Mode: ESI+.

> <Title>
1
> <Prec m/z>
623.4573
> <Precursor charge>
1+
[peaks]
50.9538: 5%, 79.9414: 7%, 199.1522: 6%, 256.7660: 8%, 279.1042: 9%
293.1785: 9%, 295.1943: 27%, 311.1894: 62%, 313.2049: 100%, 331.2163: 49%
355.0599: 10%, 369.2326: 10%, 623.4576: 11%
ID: Ranked ion formulas (unconfirmed): C42H59N2O2+ (score 0.48, explains 74%). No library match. RT = 461 s

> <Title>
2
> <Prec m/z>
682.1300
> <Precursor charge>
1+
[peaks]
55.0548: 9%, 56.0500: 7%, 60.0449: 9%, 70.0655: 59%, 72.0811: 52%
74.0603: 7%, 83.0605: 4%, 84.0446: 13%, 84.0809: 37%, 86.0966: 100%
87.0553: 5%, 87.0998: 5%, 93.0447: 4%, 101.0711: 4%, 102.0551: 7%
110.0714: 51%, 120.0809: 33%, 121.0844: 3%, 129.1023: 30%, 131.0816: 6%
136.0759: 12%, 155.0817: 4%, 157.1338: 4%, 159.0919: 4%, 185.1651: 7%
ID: Fragments with one fitting formula: 136.0759 C8H10NO+, 131.0816 C5H11N2O2+, 129.1023 C6H13N2O+, 120.0809 C8H10N+, 110.0714 C5H8N3+, 102.0551 C4H8NO2+, 87.0553 C3H7N2O+, 86.0966 C5H12N+, 84.0809 C5H10N+, 84.0446 C4H6NO+, 74.0603 C3H8NO+, 72.0811 C4H10N+, 70.0655 C4H8N+, 60.0449 C2H6NO+, 56.0500 C3H6N+, 55.0548 C4H7+. Formula: undetermined. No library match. RT = 284 s

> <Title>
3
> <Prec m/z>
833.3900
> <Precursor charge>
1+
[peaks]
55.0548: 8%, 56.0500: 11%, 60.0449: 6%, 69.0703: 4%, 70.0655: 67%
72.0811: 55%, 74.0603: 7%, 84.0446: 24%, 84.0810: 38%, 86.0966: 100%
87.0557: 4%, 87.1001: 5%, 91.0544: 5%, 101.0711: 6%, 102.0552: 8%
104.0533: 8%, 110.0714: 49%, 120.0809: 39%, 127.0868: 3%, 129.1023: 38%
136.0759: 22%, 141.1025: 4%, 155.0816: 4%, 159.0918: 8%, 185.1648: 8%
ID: Fragments with one fitting formula: 159.0918 C10H11N2+, 136.0759 C8H10NO+, 129.1023 C6H13N2O+, 120.0809 C8H10N+, 110.0714 C5H8N3+, 102.0552 C4H8NO2+, 101.0711 C4H9N2O+, 91.0544 C7H7+, 86.0966 C5H12N+, 84.0810 C5H10N+, 84.0446 C4H6NO+, 74.0603 C3H8NO+, 72.0811 C4H10N+, 70.0655 C4H8N+, 60.0449 C2H6NO+, 56.0500 C3H6N+, 55.0548 C4H7+. Formula: undetermined. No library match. RT = 311 s

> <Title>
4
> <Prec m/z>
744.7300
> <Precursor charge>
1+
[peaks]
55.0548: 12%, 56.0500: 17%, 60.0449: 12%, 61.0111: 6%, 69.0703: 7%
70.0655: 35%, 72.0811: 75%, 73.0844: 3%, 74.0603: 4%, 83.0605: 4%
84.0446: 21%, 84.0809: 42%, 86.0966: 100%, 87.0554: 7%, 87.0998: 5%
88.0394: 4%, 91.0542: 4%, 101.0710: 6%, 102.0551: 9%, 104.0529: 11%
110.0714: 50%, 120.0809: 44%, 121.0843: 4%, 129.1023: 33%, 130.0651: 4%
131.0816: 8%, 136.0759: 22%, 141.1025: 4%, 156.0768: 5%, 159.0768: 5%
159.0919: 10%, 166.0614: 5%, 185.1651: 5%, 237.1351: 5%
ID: Fragments with one fitting formula: 159.0919 C10H11N2+, 156.0768 C6H10N3O2+, 136.0759 C8H10NO+, 131.0816 C5H11N2O2+, 129.1023 C6H13N2O+, 120.0809 C8H10N+, 110.0714 C5H8N3+, 102.0551 C4H8NO2+, 101.0710 C4H9N2O+, 87.0554 C3H7N2O+, 86.0966 C5H12N+, 84.0809 C5H10N+, 84.0446 C4H6NO+, 72.0811 C4H10N+, 70.0655 C4H8N+, 69.0703 C5H9+, 60.0449 C2H6NO+, 56.0500 C3H6N+, 55.0548 C4H7+. Formula: undetermined. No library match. RT = 283 s

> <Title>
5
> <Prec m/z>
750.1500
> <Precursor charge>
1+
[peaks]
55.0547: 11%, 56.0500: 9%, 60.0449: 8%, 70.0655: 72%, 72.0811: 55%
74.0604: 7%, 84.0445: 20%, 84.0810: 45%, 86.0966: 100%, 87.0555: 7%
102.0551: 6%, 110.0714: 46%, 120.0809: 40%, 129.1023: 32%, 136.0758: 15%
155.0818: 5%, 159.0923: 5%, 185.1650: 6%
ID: Fragments with one fitting formula: 155.0818 C7H11N2O2+, 136.0758 C8H10NO+, 129.1023 C6H13N2O+, 120.0809 C8H10N+, 110.0714 C5H8N3+, 102.0551 C4H8NO2+, 87.0555 C3H7N2O+, 86.0966 C5H12N+, 84.0810 C5H10N+, 84.0445 C4H6NO+, 74.0604 C3H8NO+, 72.0811 C4H10N+, 70.0655 C4H8N+, 60.0449 C2H6NO+, 56.0500 C3H6N+, 55.0547 C4H7+. Formula: undetermined. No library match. RT = 324 s

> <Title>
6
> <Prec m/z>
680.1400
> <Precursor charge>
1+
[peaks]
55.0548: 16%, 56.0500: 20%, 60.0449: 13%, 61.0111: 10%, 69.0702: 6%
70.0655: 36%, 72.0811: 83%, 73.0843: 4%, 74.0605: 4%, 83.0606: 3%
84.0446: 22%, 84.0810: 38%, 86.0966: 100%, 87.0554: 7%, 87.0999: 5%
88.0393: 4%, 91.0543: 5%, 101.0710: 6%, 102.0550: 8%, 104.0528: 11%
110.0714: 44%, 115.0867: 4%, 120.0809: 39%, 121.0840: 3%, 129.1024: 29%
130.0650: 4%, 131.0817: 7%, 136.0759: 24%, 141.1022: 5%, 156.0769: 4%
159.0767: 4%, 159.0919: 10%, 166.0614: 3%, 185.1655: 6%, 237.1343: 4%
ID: Fragments with one fitting formula: 159.0919 C10H11N2+, 136.0759 C8H10NO+, 131.0817 C5H11N2O2+, 129.1024 C6H13N2O+, 120.0809 C8H10N+, 110.0714 C5H8N3+, 102.0550 C4H8NO2+, 101.0710 C4H9N2O+, 91.0543 C7H7+, 87.0554 C3H7N2O+, 86.0966 C5H12N+, 84.0810 C5H10N+, 84.0446 C4H6NO+, 72.0811 C4H10N+, 70.0655 C4H8N+, 69.0702 C5H9+, 60.0449 C2H6NO+, 56.0500 C3H6N+, 55.0548 C4H7+. Ranked ion formulas (unconfirmed): C28H30N3O15S+ (score 0.45, explains 100%). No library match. RT = 290 s

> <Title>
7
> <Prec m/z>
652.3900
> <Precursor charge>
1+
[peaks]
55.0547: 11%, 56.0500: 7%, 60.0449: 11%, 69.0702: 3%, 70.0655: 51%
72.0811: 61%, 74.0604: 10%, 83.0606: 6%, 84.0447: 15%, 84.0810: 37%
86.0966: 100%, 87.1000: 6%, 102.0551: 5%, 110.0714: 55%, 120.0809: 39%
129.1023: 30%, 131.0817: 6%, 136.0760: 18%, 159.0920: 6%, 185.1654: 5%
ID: Fragments with one fitting formula: 159.0920 C10H11N2+, 136.0760 C8H10NO+, 131.0817 C5H11N2O2+, 129.1023 C6H13N2O+, 120.0809 C8H10N+, 110.0714 C5H8N3+, 102.0551 C4H8NO2+, 86.0966 C5H12N+, 84.0810 C5H10N+, 84.0447 C4H6NO+, 83.0606 C4H7N2+, 74.0604 C3H8NO+, 72.0811 C4H10N+, 70.0655 C4H8N+, 60.0449 C2H6NO+, 56.0500 C3H6N+, 55.0547 C4H7+. Formula: undetermined. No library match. RT = 321 s

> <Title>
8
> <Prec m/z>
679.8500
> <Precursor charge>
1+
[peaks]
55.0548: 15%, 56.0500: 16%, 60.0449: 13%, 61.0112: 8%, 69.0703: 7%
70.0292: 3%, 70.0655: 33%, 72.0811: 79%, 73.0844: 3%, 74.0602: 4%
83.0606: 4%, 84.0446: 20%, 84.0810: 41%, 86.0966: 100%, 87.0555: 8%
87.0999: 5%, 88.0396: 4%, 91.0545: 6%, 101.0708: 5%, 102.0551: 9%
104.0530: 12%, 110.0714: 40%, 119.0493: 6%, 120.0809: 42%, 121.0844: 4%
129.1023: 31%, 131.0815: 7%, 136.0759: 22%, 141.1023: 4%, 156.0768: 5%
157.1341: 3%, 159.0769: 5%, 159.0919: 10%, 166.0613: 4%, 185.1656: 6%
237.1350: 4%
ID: Fragments with one fitting formula: 159.0919 C10H11N2+, 136.0759 C8H10NO+, 131.0815 C5H11N2O2+, 129.1023 C6H13N2O+, 120.0809 C8H10N+, 110.0714 C5H8N3+, 102.0551 C4H8NO2+, 91.0545 C7H7+, 87.0555 C3H7N2O+, 86.0966 C5H12N+, 84.0810 C5H10N+, 84.0446 C4H6NO+, 72.0811 C4H10N+, 70.0655 C4H8N+, 69.0703 C5H9+, 60.0449 C2H6NO+, 56.0500 C3H6N+, 55.0548 C4H7+. Formula: undetermined. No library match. RT = 292 s

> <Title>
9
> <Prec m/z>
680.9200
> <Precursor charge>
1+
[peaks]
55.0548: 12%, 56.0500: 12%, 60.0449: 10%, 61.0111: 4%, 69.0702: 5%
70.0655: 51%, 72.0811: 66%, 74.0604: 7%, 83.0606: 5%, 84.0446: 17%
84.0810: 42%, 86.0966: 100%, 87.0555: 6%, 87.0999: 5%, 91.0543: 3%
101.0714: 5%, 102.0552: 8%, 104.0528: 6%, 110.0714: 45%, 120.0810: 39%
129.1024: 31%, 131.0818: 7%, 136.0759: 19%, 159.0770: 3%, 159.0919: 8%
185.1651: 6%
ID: Fragments with one fitting formula: 159.0919 C10H11N2+, 136.0759 C8H10NO+, 131.0818 C5H11N2O2+, 129.1024 C6H13N2O+, 120.0810 C8H10N+, 110.0714 C5H8N3+, 102.0552 C4H8NO2+, 87.0555 C3H7N2O+, 86.0966 C5H12N+, 84.0810 C5H10N+, 84.0446 C4H6NO+, 74.0604 C3H8NO+, 72.0811 C4H10N+, 70.0655 C4H8N+, 60.0449 C2H6NO+, 56.0500 C3H6N+, 55.0548 C4H7+. Formula: undetermined. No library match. RT = 295 s

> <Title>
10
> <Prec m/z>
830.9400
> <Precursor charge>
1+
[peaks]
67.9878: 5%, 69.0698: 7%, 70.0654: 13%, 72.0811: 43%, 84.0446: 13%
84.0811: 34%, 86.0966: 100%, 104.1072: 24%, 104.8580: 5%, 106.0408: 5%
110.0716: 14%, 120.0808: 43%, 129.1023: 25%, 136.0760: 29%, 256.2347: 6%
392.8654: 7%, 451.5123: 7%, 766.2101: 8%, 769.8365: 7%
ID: Fragments with one fitting formula: 136.0760 C8H10NO+, 129.1023 C6H13N2O+, 120.0808 C8H10N+, 110.0716 C5H8N3+, 104.1072 C5H14NO+, 86.0966 C5H12N+, 84.0811 C5H10N+, 84.0446 C4H6NO+, 72.0811 C4H10N+, 70.0654 C4H8N+, 69.0698 C5H9+. Formula: undetermined. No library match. RT = 394 s

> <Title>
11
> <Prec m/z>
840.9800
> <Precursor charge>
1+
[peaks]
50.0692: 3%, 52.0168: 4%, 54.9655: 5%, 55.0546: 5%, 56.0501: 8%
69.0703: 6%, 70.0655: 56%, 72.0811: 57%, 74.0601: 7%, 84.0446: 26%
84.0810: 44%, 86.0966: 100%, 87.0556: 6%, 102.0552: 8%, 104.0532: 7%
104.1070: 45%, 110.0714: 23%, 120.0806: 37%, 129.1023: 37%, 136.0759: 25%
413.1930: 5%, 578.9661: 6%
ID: Fragments with one fitting formula: 136.0759 C8H10NO+, 129.1023 C6H13N2O+, 120.0806 C8H10N+, 110.0714 C5H8N3+, 104.1070 C5H14NO+, 102.0552 C4H8NO2+, 87.0556 C3H7N2O+, 86.0966 C5H12N+, 84.0810 C5H10N+, 84.0446 C4H6NO+, 74.0601 C3H8NO+, 72.0811 C4H10N+, 70.0655 C4H8N+, 69.0703 C5H9+, 56.0501 C3H6N+, 55.0546 C4H7+. Formula: undetermined. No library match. RT = 356 s

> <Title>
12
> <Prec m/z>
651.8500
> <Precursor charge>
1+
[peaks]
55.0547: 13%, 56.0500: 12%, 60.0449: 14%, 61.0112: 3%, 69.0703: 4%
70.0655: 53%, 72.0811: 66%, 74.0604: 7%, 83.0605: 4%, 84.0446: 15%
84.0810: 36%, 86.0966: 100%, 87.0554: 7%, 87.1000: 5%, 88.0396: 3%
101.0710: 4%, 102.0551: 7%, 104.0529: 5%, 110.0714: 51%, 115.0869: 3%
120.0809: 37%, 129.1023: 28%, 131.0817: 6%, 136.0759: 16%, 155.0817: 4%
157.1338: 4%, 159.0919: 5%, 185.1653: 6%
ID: Fragments with one fitting formula: 159.0919 C10H11N2+, 136.0759 C8H10NO+, 131.0817 C5H11N2O2+, 129.1023 C6H13N2O+, 120.0809 C8H10N+, 110.0714 C5H8N3+, 102.0551 C4H8NO2+, 87.0554 C3H7N2O+, 86.0966 C5H12N+, 84.0810 C5H10N+, 84.0446 C4H6NO+, 74.0604 C3H8NO+, 72.0811 C4H10N+, 70.0655 C4H8N+, 60.0449 C2H6NO+, 56.0500 C3H6N+, 55.0547 C4H7+. Formula: undetermined. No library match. RT = 296 s

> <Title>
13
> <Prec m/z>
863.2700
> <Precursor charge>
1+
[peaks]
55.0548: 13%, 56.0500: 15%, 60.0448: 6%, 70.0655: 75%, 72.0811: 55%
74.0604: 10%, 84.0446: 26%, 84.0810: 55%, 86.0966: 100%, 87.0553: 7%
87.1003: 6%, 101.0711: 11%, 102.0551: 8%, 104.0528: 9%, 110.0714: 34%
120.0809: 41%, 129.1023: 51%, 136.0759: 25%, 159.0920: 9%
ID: Fragments with one fitting formula: 159.0920 C10H11N2+, 136.0759 C8H10NO+, 129.1023 C6H13N2O+, 120.0809 C8H10N+, 110.0714 C5H8N3+, 102.0551 C4H8NO2+, 101.0711 C4H9N2O+, 87.0553 C3H7N2O+, 86.0966 C5H12N+, 84.0810 C5H10N+, 84.0446 C4H6NO+, 74.0604 C3H8NO+, 72.0811 C4H10N+, 70.0655 C4H8N+, 60.0448 C2H6NO+, 56.0500 C3H6N+, 55.0548 C4H7+. Formula: undetermined. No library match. RT = 284 s

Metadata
Source: Mus musculus
Instrument: Q Exactive
Preparation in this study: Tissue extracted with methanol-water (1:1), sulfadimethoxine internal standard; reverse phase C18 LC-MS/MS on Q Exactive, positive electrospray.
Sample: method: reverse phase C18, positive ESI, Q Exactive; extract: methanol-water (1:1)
Data set: ABX 3D Mouse Plates 1-16
